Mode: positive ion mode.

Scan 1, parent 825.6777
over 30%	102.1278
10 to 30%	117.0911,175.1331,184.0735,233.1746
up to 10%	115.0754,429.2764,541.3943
Unassigned. Retention time: 343 s. Collision energy 23.

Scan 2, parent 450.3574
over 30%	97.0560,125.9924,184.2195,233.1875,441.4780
Best ion formula, uncertain: C27H48NO4+. A better scan would help confirm this. Retention time: 344 s. Collision energy 23.

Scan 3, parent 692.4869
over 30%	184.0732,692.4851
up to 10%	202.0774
Best ion formula, uncertain: C36H71NO9P+. Likely class: Glycerophospholipids. (p = 0.83). Retention time: 344 s. Collision energy 23.
Peaks: 184.0732: C5H15NO4P+; 692.4851: precursor

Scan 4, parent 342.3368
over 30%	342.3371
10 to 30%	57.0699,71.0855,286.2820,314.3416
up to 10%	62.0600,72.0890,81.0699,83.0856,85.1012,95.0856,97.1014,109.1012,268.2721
Best ion formula, uncertain: C21H44NO2+. (p = 0.51) The spectrum may be mixed. Retention time: 345 s. Collision energy 23.
Peaks: 57.0699: C4H9+; 71.0855: C5H11+; 81.0699: C6H9+; 83.0856: C6H11+; 85.1012: C6H13+; 95.0856: C7H11+; 97.1014: C7H13+; 109.1012: C8H13+; 314.3416: C20H44NO+; 342.3371: precursor

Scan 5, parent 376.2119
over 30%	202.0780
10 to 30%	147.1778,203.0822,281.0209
Best ion formula, uncertain: C21H30NO5+. (p = 0.60) The spectrum may be mixed. Retention time: 346 s. Collision energy 23.
Peaks: 202.0780: C16H10+•

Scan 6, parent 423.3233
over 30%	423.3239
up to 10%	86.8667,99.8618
Best ion formula, uncertain: C27H44NaO2+. This ion alone may not settle the call. Retention time: 346 s. Collision energy 23.

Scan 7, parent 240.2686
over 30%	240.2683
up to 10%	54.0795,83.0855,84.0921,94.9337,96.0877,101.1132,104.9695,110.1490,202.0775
Best ion formula, uncertain: C16H34N+. A better scan would help confirm this. Retention time: 346 s. Collision energy 23.

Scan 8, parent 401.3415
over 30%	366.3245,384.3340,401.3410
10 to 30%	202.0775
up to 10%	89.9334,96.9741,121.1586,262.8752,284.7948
Composition C27H45O2+; not identified further. A better scan would help confirm this. Retention time: 346 s. Collision energy 23.

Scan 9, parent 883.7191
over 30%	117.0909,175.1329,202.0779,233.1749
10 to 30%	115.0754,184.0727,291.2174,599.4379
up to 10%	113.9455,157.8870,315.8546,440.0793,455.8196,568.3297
Unknown. Retention time: 346 s. Collision energy 23.

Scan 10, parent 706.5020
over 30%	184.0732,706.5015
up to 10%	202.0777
Best ion formula, uncertain: C37H73NO9P+. (p = 0.63). Retention time: 346 s. Collision energy 23.
Peaks: 184.0732: C5H15NO4P+; 706.5015: precursor

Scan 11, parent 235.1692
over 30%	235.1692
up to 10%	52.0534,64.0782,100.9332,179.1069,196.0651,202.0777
Best ion formula, uncertain: C15H23O2+. A better scan would help confirm this. Retention time: 347 s. Collision energy 23.

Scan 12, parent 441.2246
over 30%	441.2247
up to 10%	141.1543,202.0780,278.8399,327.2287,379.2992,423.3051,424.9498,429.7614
Best ion formula, uncertain: C24H34NaO6+. A better scan would help confirm this. Retention time: 347 s. Collision energy 23.

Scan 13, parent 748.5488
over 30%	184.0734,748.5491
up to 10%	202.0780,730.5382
A weak lead: PS O-34:1, C40H78NO9P, [M+H]+. (p = 0.54). Retention time: 348 s. Collision energy 23.
Peaks: 184.0734: C5H15NO4P+; 730.5382: C40H77NO8P+; 748.5491: precursor

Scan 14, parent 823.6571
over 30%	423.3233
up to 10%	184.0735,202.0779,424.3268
Composition C54H88NaO4+; not identified further. A better scan would help confirm this. (p = 0.92). Retention time: 348 s. Collision energy 23.
Peaks: 423.3233: C27H44NaO2+

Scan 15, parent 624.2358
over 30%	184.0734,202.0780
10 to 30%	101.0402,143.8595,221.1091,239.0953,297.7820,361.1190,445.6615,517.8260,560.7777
Candidate ion formulas, none certain: C34H39ClNO8+ (score 0.22, explains 44%). Retention time: 348 s. Collision energy 23.

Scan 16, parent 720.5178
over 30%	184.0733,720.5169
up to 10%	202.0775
Likely the lipid PS O-32:1 (C38H74NO9P, [M+H]+). (p = 0.86). Retention time: 348 s. Collision energy 23.
Peaks: 184.0733: C5H15NO4P+; 720.5169: precursor

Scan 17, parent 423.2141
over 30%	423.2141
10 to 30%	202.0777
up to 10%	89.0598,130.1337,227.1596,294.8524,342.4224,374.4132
Best ion formula, uncertain: C24H32NaO5+. This ion alone may not settle the call. The spectrum may be mixed. Retention time: 349 s. Collision energy 23.

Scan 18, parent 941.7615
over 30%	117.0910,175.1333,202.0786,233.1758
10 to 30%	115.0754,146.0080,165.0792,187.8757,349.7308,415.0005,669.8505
No confident match or formula. Retention time: 350 s. Collision energy 23.

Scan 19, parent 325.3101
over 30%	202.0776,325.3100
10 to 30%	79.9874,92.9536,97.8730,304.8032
Best ion formula, uncertain: C21H41O2+. This ion alone may not settle the call. Some main peaks are unassigned, so the spectrum may be mixed. Retention time: 350 s. Collision energy 23.

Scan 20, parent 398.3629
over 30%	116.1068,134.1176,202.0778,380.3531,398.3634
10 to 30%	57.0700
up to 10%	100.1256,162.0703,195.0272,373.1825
A weak lead: FA 18:1 amide of diisopropanolamine, C24H47NO3, [M+H]+. (p = 0.59). Retention time: 350 s. Collision energy 23.
Peaks: 57.0700: C4H9+; 116.1068: C6H14NO+; 134.1176: C6H16NO2+; 380.3531: C24H46NO2+; 398.3634: precursor

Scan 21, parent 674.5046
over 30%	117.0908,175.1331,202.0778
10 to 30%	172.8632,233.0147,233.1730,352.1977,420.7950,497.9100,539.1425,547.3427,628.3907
Tentatively PPG (11), CC(O)COC(C)COC(C)COC(C)COC(C)COC(C)COC(C)COC(C)COC(C)COC(C)COC(C)CO or a related isomer (C33H68O12, [M+NH4]+). (p = 0.65). Retention time: 351 s. Collision energy 23.
Peaks: 117.0908: C6H13O2+; 175.1331: C9H19O3+; 202.0778: C16H10+•; 233.0147: C4H9O11+

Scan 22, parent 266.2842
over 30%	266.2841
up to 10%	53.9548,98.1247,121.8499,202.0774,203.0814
Best ion formula, uncertain: C18H36N+. A better scan would help confirm this. Retention time: 351 s. Collision energy 23.

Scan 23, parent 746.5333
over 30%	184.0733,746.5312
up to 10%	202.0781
Ion C40H77NO9P+, likely [M+H]+ of C40H76NO9P; structure open. Likely class: Glycerophospholipids. (p = 0.72). Retention time: 351 s. Collision energy 23.
Peaks: 184.0733: C5H15NO4P+; 746.5312: precursor

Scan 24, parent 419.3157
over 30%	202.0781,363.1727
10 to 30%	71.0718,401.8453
Best ion formula, uncertain: C26H43O4+. The spectrum may be mixed. Retention time: 351 s. Collision energy 23.

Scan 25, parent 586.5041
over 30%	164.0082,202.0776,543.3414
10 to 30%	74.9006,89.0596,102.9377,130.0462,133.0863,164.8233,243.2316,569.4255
Composition C34H68NO6+; not identified further. A better scan would help confirm this. Retention time: 353 s. Collision energy 23.

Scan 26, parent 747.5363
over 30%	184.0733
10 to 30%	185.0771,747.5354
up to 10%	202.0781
A weak lead: PC 32:2;O, C40H76NO9P, [M+H]+. The selected precursor is its M+1 isotope peak. (p = 0.67). Retention time: 353 s. Collision energy 23.

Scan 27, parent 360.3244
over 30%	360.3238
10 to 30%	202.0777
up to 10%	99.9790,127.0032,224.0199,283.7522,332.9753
Composition C22H43NNaO+; not identified further. This ion alone may not settle the call. Retention time: 354 s. Collision energy 23.

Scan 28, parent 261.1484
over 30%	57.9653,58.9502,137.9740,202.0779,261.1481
Best ion formula, uncertain: C16H21O3+. This ion alone may not settle the call. Retention time: 354 s. Collision energy 23.

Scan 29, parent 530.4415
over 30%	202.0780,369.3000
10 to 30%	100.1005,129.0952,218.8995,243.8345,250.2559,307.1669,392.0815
Best ion formula, uncertain: C30H60NO6+. A better scan would help confirm this. Some main peaks are unassigned, so the spectrum may be mixed. Retention time: 355 s. Collision energy 23.

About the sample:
Sample origin: Homo sapiens
Acquired on: Thermo Orbitrap Exploris 240
This injection: strain: HFF-hTERT fibroblasts; material: cultured fibroblast cells; treatment: HCMV infection (TB40/E-GFP); time: 24 hours post infection; chromatography: Reversed phase; Phenomenex Kinetex C18 (100 x 2.1mm,2.6um)
Study: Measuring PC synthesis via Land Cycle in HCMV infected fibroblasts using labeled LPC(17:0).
